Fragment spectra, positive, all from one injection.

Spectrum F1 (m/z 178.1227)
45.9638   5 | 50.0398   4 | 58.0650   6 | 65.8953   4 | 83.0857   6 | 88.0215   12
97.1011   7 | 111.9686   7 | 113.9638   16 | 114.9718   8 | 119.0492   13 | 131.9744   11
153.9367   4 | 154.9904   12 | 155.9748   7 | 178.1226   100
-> Tentative composition C11H16NO+. This spectrum alone may not be enough to confirm it. RT 14.2 min.

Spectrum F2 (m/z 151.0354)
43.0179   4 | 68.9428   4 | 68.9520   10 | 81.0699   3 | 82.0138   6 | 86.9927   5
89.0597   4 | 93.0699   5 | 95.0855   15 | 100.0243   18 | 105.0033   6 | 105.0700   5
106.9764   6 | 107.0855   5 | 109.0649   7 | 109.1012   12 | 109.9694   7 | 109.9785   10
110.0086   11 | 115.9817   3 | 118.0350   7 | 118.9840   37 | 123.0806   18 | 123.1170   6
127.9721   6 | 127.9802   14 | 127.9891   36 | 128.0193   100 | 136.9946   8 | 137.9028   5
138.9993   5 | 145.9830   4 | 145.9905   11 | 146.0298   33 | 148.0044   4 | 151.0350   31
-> Unknown. RT 14.3 min.

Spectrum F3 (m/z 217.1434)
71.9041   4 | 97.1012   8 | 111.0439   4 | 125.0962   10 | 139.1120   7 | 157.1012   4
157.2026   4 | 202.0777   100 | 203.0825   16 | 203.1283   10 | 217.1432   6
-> The ion is C11H21O4+. Some main peaks are unassigned, so the spectrum may be mixed. RT 15.8 min.

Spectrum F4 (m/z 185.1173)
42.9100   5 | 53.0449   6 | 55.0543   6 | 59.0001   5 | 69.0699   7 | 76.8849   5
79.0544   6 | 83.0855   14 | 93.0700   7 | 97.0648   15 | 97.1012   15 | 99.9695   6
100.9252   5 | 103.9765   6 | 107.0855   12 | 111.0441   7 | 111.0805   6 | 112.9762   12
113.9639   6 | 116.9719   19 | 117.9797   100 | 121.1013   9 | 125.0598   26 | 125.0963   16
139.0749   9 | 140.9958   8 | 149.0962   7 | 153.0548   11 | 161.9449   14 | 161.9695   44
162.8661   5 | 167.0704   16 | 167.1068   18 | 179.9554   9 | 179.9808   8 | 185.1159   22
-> Tentative composition C10H17O3+. Some main peaks are unassigned, so the spectrum may be mixed. RT 16.0 min.

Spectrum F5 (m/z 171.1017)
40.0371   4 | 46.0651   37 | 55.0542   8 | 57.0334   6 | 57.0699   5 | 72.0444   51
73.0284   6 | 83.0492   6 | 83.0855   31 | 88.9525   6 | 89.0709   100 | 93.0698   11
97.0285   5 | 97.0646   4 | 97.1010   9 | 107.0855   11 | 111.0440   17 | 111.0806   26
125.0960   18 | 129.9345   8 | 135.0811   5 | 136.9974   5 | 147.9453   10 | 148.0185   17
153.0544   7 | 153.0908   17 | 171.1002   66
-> Ion C9H15O3+, likely [M+H]+ of C9H14O3; structure open. RT 16.9 min.

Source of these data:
Listed for the study as a whole: Synechococcus, environmental samples
Mass spectrometer: Orbitrap Exploris 480
Material: marine DOM extract only
Method: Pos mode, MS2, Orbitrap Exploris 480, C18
Study: DOM Interlab Ring Trial LCMS - Lab 26
Tags: LCMS, DOM, Algal, Interlab
MassIVE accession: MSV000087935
